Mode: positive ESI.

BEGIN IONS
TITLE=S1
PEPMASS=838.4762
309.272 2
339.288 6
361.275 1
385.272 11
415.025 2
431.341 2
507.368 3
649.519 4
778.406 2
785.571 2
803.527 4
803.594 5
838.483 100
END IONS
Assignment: Best ion formula, uncertain: C48H69KN3O7+. This ion alone may not settle the call. Estimated probability 0.56. Retention 5.3 min.

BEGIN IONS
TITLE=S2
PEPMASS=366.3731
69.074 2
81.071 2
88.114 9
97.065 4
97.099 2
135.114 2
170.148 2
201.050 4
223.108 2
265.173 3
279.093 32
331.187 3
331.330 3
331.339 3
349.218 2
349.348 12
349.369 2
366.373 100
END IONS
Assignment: Losses from the precursor: NH3 to 349.348. Best ion formula, uncertain: C24H48NO+. Retention 5.3 min.

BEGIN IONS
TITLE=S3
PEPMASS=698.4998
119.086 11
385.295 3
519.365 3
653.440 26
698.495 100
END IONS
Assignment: Losses from the precursor: C2H7N to 653.440. Low-mass fragments fit 119.086 C9H11+. Candidate ion formulas, none certain: C42H68NO7+ 0.44. Retention 5.3 min.

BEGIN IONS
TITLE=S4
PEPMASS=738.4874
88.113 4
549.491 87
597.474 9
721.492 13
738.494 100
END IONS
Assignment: Losses from the precursor: C2H8NO4P to 597.474. Low-mass fragments fit 88.113 C5H14N+. Retention 5.3 min.

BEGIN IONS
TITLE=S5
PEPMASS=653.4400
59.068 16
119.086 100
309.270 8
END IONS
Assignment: Best ion formula, uncertain: C40H61O7+. This ion alone may not settle the call. Estimated probability 0.85. Retention 5.3 min.

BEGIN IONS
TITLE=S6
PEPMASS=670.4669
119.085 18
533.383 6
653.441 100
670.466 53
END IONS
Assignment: Losses from the precursor: NH3 to 653.441. Ion C40H64NO7+, likely [M+NH4]+ of C40H60O7; structure open. Estimated probability 0.79. Retention 5.4 min.
Chance of each structure for C40H60O7 [M+NH4]+: CCCCCCCCCCCCCCCCCC(=O)OCC(O)C1OC(c2ccc(C)cc2)OC2COC(c3ccc(C)cc3)OC21 (30%) | CCCCCCCCCCCCCCCCCC(=O)OCC(O)C1OC(c2ccc(C)c(C)c2)OC2COC(c3ccccc3)OC21 (in silico) (3%) | CCCCCCCCCCCCCCCC(=O)OCC(O)C1OC(c2ccc(CC)cc2)OC2COC(c3ccc(CC)cc3)OC21 (in silico) (3%) | other (64%)

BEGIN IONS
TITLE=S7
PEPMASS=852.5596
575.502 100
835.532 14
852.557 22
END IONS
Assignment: Losses from the precursor: NH3 to 835.532. Ion C43H83NO13P+, likely [M+NH4]+ of C43H79O13P; structure open. Class: Glycerophospholipids. Estimated probability 0.81. Retention 5.4 min.

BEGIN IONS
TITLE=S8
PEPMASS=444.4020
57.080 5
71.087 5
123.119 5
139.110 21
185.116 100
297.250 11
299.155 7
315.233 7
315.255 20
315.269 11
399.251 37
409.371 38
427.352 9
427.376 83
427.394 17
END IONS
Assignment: Losses from the precursor: NH3 to 427.376. Ion C26H54NO4+, likely [M+NH4]+ of C26H50O4; structure open. Class: Fatty Acyls. This scan alone may not settle the call. Estimated probability 0.73. Retention 5.4 min.
Chance of each structure for C26H50O4 [M+NH4]+: Dioctyl sebacate, CCCCCCCCOC(=O)CCCCCCCCC(=O)OCCCCCCCC (30%) | bis (2ethylhexyl) sebacate, CCCCC(CC)COC(=O)CCCCCCCCC(=O)OCC(CC)CCCC (11%) | 10-O-(2-ethylhexyl) 1-O-octyl decanedioate, CCCCCCCCOC(=O)CCCCCCCCC(=O)OCC(CC)CCCC (3%) | CCCCCCCCCCCCCCCC(=O)OC(CCCCCCCC)C(=O)O (in silico) (3%) | 2-(acetyloxy)tetracosanoic acid, CCCCCCCCCCCCCCCCCCCCCCC(OC(C)=O)C(=O)O (3%) | other (50%)

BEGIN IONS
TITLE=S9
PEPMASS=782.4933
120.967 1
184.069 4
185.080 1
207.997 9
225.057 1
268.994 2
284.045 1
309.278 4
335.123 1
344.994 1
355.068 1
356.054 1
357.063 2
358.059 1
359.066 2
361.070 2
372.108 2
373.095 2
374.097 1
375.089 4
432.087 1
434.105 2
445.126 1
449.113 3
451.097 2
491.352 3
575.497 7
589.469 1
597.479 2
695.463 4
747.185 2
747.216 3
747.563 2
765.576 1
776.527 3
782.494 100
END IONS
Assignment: Probably PS 34:2, C40H74NO10P, as [M+Na]+. Retention 5.4 min.

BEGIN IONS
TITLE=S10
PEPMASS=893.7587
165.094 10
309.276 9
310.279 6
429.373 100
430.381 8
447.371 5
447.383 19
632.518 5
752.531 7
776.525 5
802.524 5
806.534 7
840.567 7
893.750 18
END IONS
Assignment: Best ion formula, uncertain: C58H101O6+. Estimated probability 0.64. Retention 5.4 min.

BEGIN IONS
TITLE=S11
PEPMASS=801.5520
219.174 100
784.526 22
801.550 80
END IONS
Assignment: Losses from the precursor: NH3 to 784.526. Tentatively Irganox 3114, CC(C)(C)c1cc(Cn2c(=O)n(Cc3cc(C(C)(C)C)c(O)c(C(C)(C)C)c3)c(=O)n(Cc3cc(C(C)(C)C)c(O)c(C(C)(C)C)c3)c2=O)cc(C(C)(C)C)c1O (C48H69N3O6, [M+NH4]+). Class: Benzene and substituted derivatives. Estimated probability 0.65. Retention 5.5 min.
Chance of each structure for C48H69N3O6 [M+NH4]+: Irganox 3114, CC(C)(C)c1cc(Cn2c(=O)n(Cc3cc(C(C)(C)C)c(O)c(C(C)(C)C)c3)c(=O)n(Cc3cc(C(C)(C)C)c(O)c(C(C)(C)C)c3)c2=O)cc(C(C)(C)C)c1O (65%) | other (35%)

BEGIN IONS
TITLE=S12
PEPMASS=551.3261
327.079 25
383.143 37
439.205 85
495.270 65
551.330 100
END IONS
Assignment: Tentatively bis(2,4-ditert-butylphenyl) phenyl phosphate, CC(C)(C)c1ccc(OP(=O)(Oc2ccccc2)Oc2ccc(C(C)(C)C)cc2C(C)(C)C)c(C(C)(C)C)c1 (C34H47O4P, [M+H]+). Class: Organic phosphoric acids and derivatives. Estimated probability 0.55. Retention 5.6 min.
Chance of each structure for C34H47O4P [M+H]+: bis(2,4-ditert-butylphenyl) phenyl phosphate, CC(C)(C)c1ccc(OP(=O)(Oc2ccccc2)Oc2ccc(C(C)(C)C)cc2C(C)(C)C)c(C(C)(C)C)c1 (55%) | other (45%)

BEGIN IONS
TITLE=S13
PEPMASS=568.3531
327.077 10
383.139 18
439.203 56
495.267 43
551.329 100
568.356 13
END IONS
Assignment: Losses from the precursor: NH3 to 551.329. Ion C34H51NO4P+, likely [M+NH4]+ of C34H47O4P; structure open. Estimated probability 0.90. Retention 5.6 min.
Chance of each structure for C34H47O4P [M+NH4]+: bis(2,4-ditert-butylphenyl) phenyl phosphate, CC(C)(C)c1ccc(OP(=O)(Oc2ccccc2)Oc2ccc(C(C)(C)C)cc2C(C)(C)C)c(C(C)(C)C)c1 (22%) | CC(C)(C)c1ccc(OP(=O)(Oc2ccc(C(C)(C)C)cc2)Oc2ccc(C(C)(C)C)cc2C(C)(C)C)cc1 (in silico) (12%) | other (66%)

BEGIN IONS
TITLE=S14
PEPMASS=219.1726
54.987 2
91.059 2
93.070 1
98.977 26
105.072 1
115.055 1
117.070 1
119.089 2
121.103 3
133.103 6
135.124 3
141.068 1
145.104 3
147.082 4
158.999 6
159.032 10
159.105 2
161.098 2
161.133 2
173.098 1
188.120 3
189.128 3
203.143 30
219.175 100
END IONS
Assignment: Low-mass fragments fit 161.133 C12H17+. Retention 5.6 min.

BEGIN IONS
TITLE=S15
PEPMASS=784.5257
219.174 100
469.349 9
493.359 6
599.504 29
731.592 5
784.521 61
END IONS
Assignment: Best ion formula, uncertain: C48H70N3O6+. This scan alone may not settle the call. Estimated probability 0.73. Retention 5.6 min.
Chance of each structure for C48H69N3O6 [M+H]+: Irganox 3114, CC(C)(C)c1cc(Cn2c(=O)n(Cc3cc(C(C)(C)C)c(O)c(C(C)(C)C)c3)c(=O)n(Cc3cc(C(C)(C)C)c(O)c(C(C)(C)C)c3)c2=O)cc(C(C)(C)C)c1O (29%) | other (71%)

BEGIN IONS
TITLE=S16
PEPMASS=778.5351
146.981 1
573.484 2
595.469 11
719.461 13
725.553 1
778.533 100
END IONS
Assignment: Losses from the precursor: C3H9N to 719.461. Best ion formula, uncertain: C42H78NNaO8P+. Estimated probability 0.51. Retention 5.7 min.

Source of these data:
This injection: method: positive ion mode; run type: pooled QC
Title: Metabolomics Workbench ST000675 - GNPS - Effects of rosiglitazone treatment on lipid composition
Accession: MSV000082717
